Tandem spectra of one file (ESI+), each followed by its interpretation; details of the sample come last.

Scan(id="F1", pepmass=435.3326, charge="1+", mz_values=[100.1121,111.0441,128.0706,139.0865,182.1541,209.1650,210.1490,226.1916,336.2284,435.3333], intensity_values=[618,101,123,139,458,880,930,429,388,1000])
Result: C24H43N4O3+; most likely C24H42N4O3 as [M+H]+. No structure assigned. Retention time: 4.7 min.
Peak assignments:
435.3333 = precursor
336.2284 = C18H30N3O3+ (C6H13N lost)
226.1916 = C12H24N3O+
210.1490 = C12H20NO2+
209.1650 = C12H21N2O+
182.1541 = C11H20NO+
139.0865 = C7H11N2O+
128.0706 = C6H10NO2+
111.0441 = C6H7O2+
100.1121 = C6H14N+

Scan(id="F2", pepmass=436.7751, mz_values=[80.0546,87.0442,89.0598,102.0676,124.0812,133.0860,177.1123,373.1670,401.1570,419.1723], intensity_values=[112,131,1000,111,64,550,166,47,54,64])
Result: Low-mass fragments fit 133.0860 C6H13O3+, 89.0598 C4H9O2+, 87.0442 C4H7O2+. Often a marker: 133.0860 (polyethylene glycol unit), 89.0598 (polyethylene glycol unit); isomers are possible. Retention time: 5.3 min.

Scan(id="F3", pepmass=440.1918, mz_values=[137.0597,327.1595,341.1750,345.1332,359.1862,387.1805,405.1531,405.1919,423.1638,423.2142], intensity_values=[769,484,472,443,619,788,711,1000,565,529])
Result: C21H30NO9+; most likely C21H26O9 as [M+NH4]+. No structure assigned. Retention time: 6.8 min.
Peak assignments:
345.1332 = C19H21O6+ (C2H9NO3 lost)
327.1595 = C20H23O4+
137.0597 = C8H9O2+

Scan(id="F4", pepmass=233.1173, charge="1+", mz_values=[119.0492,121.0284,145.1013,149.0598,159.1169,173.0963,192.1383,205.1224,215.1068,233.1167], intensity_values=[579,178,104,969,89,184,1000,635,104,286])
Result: The ion is C14H17O3+. Class: Organooxygen compounds. Retention time: 8.2 min.
Peak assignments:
233.1167 = precursor
215.1068 = C14H15O2+ (H2O lost)
205.1224 = C13H17O2+ (CO lost)
173.0963 = C12H13O+ (C2H4O2 lost)
159.1169 = C12H15+ (C2H2O3 lost)
149.0598 = C9H9O2+ (C5H8O lost)
145.1013 = C11H13+ (C3H4O3 lost)
121.0284 = C7H5O2+
119.0492 = C8H7O+

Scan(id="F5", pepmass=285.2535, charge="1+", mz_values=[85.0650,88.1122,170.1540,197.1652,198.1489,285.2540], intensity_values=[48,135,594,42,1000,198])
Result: [M+H]+ of C16H32N2O2; best candidate, uncertain: N,N'-dipentylhexanediamide, CCCCCNC(=O)CCCCC(=O)NCCCCC. Class: Fatty Acyls. Retention time: 8.3 min.
Peak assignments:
285.2540 = precursor
198.1489 = C11H20NO2+ (C5H13N lost)
197.1652 = C11H21N2O+ (C5H12O lost)
170.1540 = C10H20NO+
88.1122 = C5H14N+
85.0650 = C5H9O+
Chance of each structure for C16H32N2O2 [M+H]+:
N,N'-dipentylhexanediamide, CCCCCNC(=O)CCCCC(=O)NCCCCC: 57%
N,N'-bis(3-methylbutyl)hexanediamide, CC(C)CCNC(=O)CCCCC(=O)NCCC(C)C: 6%
something else: 37%

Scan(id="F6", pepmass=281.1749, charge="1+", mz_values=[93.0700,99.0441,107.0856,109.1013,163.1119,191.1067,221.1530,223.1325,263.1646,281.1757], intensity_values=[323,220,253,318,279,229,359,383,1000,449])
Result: C16H25O4+; most likely C16H24O4 as [M+H]+. No structure assigned. Retention time: 8.8 min.
Peak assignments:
281.1757 = precursor
263.1646 = C16H23O3+ (H2O lost)
223.1325 = C13H19O3+ (C3H6O lost)
221.1530 = C14H21O2+ (C2H4O2 lost)
191.1067 = C12H15O2+ (C4H10O2 lost)
163.1119 = C11H15O+
109.1013 = C8H13+
107.0856 = C8H11+
99.0441 = C5H7O2+
93.0700 = C7H9+

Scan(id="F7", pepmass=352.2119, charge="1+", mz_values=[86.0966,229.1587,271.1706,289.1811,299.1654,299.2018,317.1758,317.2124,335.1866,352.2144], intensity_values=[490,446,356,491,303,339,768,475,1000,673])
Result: Losses from the precursor: NH3 to 335.1866, H2O + NH3 to 317.1758. Low-mass fragments fit 86.0966 C5H12N+. Often a marker: 86.0966 (leucine or isoleucine immonium); isomers are possible. Retention time: 8.8 min.

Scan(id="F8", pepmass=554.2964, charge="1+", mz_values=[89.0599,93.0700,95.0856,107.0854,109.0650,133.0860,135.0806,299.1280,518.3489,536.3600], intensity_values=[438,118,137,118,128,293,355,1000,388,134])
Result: Best ion formula, uncertain: C28H44NO10+. Retention time: 8.8 min.
Peak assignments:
299.1280 = C18H19O4+
135.0806 = C9H11O+
133.0860 = C6H13O3+
109.0650 = C7H9O+
107.0854 = C8H11+
95.0856 = C7H11+
93.0700 = C7H9+
89.0599 = C4H9O2+

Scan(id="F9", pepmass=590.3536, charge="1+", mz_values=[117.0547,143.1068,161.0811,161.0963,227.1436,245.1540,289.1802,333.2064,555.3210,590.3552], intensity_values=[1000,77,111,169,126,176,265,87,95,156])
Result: C29H52NO11+; most likely C29H48O11 as [M+NH4]+. No structure assigned. Retention time: 9.3 min.
Peak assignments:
590.3552 = precursor
289.1802 = C18H25O3+
245.1540 = C16H21O2+
227.1436 = C16H19O+
161.0963 = C11H13O+
161.0811 = C7H13O4+
143.1068 = C8H15O2+
117.0547 = C5H9O3+

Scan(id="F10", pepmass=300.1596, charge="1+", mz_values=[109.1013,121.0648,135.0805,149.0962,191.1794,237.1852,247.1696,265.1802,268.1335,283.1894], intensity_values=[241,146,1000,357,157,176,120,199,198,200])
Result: C18H22NO3+; most likely C18H21NO3 as [M+H]+. No structure assigned. Retention time: 9.3 min.
Peak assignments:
268.1335 = C17H18NO2+ (CH4O lost)
149.0962 = C10H13O+
135.0805 = C9H11O+
121.0648 = C8H9O+
109.1013 = C8H13+

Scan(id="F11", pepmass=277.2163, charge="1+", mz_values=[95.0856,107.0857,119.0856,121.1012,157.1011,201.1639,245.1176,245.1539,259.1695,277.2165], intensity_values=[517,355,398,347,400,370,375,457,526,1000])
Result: The ion is C18H29O2+. Retention time: 9.9 min.
Peak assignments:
277.2165 = precursor
201.1639 = C15H21+ (C3H8O2 lost)
121.1012 = C9H13+
119.0856 = C9H11+
107.0857 = C8H11+
95.0856 = C7H11+

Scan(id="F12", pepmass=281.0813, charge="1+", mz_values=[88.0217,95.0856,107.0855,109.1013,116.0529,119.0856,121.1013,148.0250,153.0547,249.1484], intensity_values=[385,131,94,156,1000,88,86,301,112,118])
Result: C10H21N2OS3+; most likely C10H20N2OS3 as [M+H]+. No structure assigned. A better scan would help confirm this. Retention time: 9.9 min.
Peak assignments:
148.0250 = C5H10NS2+
121.1013 = C9H13+
119.0856 = C9H11+
116.0529 = C5H10NS+
109.1013 = C8H13+
107.0855 = C8H11+
95.0856 = C7H11+
88.0217 = C3H6NS+
Chance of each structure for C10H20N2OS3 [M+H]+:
S-(diethylcarbamothioylsulfanyl) N,N-diethylcarbamothioate, CCN(CC)C(=O)SSC(=S)N(CC)CC: 22%
something else: 78%

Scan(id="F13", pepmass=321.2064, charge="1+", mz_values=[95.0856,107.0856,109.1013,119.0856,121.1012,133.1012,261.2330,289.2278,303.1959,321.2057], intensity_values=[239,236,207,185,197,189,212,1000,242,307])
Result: The ion is C19H29O4+. Retention time: 9.9 min.
Peak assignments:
321.2057 = precursor
303.1959 = C19H27O3+ (H2O lost)
133.1012 = C10H13+
121.1012 = C9H13+
119.0856 = C9H11+
109.1013 = C8H13+
107.0856 = C8H11+
95.0856 = C7H11+

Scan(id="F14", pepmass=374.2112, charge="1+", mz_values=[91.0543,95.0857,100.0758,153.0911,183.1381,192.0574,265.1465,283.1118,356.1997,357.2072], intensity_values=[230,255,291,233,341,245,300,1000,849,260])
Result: Losses from the precursor: H2O to 356.1997. Low-mass fragments fit 153.0911 C9H13O2+, 100.0758 C5H10NO+, 95.0857 C7H11+, 91.0543 C7H7+. Often a marker: 91.0543 (benzyl or tropylium); isomers are possible. Candidate ion formulas, none certain: C17H32N3O4S+ (score 0.32, explains 82%). Retention time: 10.0 min.

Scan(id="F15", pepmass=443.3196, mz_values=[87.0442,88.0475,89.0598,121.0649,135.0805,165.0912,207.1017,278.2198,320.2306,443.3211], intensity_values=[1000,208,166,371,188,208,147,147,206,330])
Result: C24H44NO6+; most likely C24H40O6 as [M+NH4]+. No structure assigned. The selected precursor is its M+1 isotope peak. Retention time: 10.6 min.

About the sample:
Source given for the study: environmental samples
Mass spectrometer: Q Exactive
Study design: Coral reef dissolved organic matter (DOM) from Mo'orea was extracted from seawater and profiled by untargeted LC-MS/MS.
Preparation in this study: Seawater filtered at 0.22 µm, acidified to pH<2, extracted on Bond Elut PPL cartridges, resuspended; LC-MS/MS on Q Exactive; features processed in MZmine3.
Method: Q Exactive LC-MS/MS, PPL extract
Setting: coral reef, Mo'orea
Material: seawater DOM (PPL extract)
Study: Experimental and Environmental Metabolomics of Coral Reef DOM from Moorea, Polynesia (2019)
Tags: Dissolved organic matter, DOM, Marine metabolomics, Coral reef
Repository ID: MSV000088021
